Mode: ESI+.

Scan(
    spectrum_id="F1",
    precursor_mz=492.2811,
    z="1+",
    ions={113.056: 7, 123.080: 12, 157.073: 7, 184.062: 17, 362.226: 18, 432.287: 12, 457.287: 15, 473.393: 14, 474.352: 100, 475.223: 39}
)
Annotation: Tentative composition C23H42NO10+. A better scan would help confirm this. RT 344 s.

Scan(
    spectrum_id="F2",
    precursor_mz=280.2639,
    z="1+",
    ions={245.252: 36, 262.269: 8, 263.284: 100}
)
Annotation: Composition C18H34NO+; not identified further. A better scan would help confirm this. Much of the strong signal is not assigned to this ion. RT 354 s.

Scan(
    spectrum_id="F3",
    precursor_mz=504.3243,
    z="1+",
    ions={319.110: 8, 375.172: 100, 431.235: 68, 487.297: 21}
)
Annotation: Tentative composition C29H47NO4P+. (p = 0.59). RT 352 s.
Assigned peaks: 319.110 C17H20O4P+ | 375.172 C21H28O4P+ | 431.235 C25H36O4P+ | 487.297 C29H44O4P+
Structure candidates for C29H43O4P [M+NH4]+, most likely first: 47% CC(C)(C)c1cc2c(c(C(C)(C)C)c1)OP(=O)(O)Oc1c(cc(C(C)(C)C)cc1C(C)(C)C)C2 | 53% not listed

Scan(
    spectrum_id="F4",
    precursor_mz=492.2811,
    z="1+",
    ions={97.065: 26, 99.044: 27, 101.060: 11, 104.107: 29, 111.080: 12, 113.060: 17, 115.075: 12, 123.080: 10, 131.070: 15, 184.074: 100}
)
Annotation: By mass alone: 131.070 C6H11O3+, 123.080 C8H11O+, 115.075 C6H11O2+, 113.060 C6H9O2+, 111.080 C7H11O+, 104.107 C5H14NO+, 101.060 C5H9O2+, 99.044 C5H7O2+. Commonly read as 104.107 (choline), though other structures fit. No confident formula. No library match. RT 344 s.

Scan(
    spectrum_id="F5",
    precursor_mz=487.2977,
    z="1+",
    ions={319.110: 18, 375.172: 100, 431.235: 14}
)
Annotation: Tentatively CC(C)(C)c1cc2c(c(C(C)(C)C)c1)OP(=O)(O)Oc1c(cc(C(C)(C)C)cc1C(C)(C)C)C2 (C29H43O4P, [M+H]+). Likely class: Organic phosphoric acids and derivatives. (p = 0.54). RT 351 s.
Assigned peaks: 319.110 C17H20O4P+ | 375.172 C21H28O4P+ | 431.235 C25H36O4P+
Structure candidates for C29H43O4P [M+H]+, most likely first: 54% CC(C)(C)c1cc2c(c(C(C)(C)C)c1)OP(=O)(O)Oc1c(cc(C(C)(C)C)cc1C(C)(C)C)C2 | 4% CC(C)(C)c1ccc2c(C(C)(C)C)c1Cc1c(C(C)(C)C)ccc(c1C(C)(C)C)OP(=O)(O)O2 | 4% COP1(=O)Oc2c(cc(C(C)(C)C)cc2C(C)(C)C)-c2cc(C(C)(C)C)cc(C(C)(C)C)c2O1 | 4% CC(C)(C)c1cc2c(c(C(C)(C)C)c1)Cc1c(cc(C(C)(C)C)cc1C(C)(C)C)OP(=O)(O)O2 | 34% not listed

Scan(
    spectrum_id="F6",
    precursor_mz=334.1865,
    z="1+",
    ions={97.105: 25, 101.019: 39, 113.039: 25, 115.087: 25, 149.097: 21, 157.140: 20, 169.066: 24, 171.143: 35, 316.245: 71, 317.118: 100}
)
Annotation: Tentative composition C15H28NO7+. A better scan would help confirm this. RT 342 s.

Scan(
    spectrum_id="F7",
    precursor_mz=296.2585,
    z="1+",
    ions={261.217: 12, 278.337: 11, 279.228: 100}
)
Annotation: Tentative composition C18H34NO2+. Much of the strong signal is not assigned to this ion. RT 355 s.

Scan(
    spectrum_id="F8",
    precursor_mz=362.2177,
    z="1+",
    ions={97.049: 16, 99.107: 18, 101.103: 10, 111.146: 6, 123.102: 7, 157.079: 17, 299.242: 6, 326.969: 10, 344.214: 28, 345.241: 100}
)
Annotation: Composition C17H32NO7+; not identified further. A better scan would help confirm this. RT 341 s.

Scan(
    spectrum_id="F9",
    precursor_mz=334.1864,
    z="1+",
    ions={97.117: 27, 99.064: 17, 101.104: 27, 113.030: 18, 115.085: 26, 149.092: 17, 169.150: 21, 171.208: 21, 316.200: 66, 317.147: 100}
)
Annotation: Composition C15H28NO7+; not identified further. A better scan would help confirm this. RT 359 s.

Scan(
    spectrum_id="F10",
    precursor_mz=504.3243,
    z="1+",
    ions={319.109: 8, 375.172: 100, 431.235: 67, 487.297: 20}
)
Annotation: Tentative composition C29H47NO4P+. (p = 0.59). RT 343 s.
Assigned peaks: 319.109 C17H20O4P+ | 375.172 C21H28O4P+ | 431.235 C25H36O4P+ | 487.297 C29H44O4P+
Structure candidates for C29H43O4P [M+NH4]+, most likely first: 47% CC(C)(C)c1cc2c(c(C(C)(C)C)c1)OP(=O)(O)Oc1c(cc(C(C)(C)C)cc1C(C)(C)C)C2 | 53% not listed

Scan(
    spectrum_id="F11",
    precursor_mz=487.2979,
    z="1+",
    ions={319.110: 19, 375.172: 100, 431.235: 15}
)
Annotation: Tentatively CC(C)(C)c1cc2c(c(C(C)(C)C)c1)OP(=O)(O)Oc1c(cc(C(C)(C)C)cc1C(C)(C)C)C2 (C29H43O4P, [M+H]+). Likely class: Organic phosphoric acids and derivatives. (p = 0.54). RT 343 s.
Assigned peaks: 319.110 C17H20O4P+ | 375.172 C21H28O4P+ | 431.235 C25H36O4P+
Structure candidates for C29H43O4P [M+H]+, most likely first: 54% CC(C)(C)c1cc2c(c(C(C)(C)C)c1)OP(=O)(O)Oc1c(cc(C(C)(C)C)cc1C(C)(C)C)C2 | 4% CC(C)(C)c1ccc2c(C(C)(C)C)c1Cc1c(C(C)(C)C)ccc(c1C(C)(C)C)OP(=O)(O)O2 | 4% COP1(=O)Oc2c(cc(C(C)(C)C)cc2C(C)(C)C)-c2cc(C(C)(C)C)cc(C(C)(C)C)c2O1 | 4% CC(C)(C)c1cc2c(c(C(C)(C)C)c1)Cc1c(cc(C(C)(C)C)cc1C(C)(C)C)OP(=O)(O)O2 | 34% not listed

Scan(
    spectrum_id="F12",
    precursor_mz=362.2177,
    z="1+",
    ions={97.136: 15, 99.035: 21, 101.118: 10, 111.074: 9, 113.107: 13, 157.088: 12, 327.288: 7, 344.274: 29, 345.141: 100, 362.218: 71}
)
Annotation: Composition C17H32NO7+; not identified further. A better scan would help confirm this. Much of the strong signal is not assigned to this ion. RT 359 s.

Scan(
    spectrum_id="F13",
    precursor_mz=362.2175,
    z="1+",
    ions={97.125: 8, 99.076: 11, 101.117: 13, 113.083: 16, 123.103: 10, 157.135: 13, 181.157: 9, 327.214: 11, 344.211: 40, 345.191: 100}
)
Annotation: Likely formula C17H28O7 ([M+NH4]+, ion C17H32NO7+). A better scan would help confirm this. (p = 0.75). RT 350 s.
Assigned peaks: 345.191 C17H29O7+

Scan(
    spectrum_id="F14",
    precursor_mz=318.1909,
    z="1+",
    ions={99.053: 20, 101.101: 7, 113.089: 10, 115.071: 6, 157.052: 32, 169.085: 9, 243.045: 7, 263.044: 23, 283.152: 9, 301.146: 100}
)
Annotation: Composition C15H28NO6+; not identified further. A better scan would help confirm this. RT 347 s.

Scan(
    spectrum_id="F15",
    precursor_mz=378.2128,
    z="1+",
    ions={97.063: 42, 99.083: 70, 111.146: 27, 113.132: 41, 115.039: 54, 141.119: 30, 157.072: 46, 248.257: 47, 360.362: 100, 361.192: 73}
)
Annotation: By mass alone: 115.039 C5H7O3+. No confident formula. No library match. RT 358 s.

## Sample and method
Mass spectrometer: LTQ Velos ETD
This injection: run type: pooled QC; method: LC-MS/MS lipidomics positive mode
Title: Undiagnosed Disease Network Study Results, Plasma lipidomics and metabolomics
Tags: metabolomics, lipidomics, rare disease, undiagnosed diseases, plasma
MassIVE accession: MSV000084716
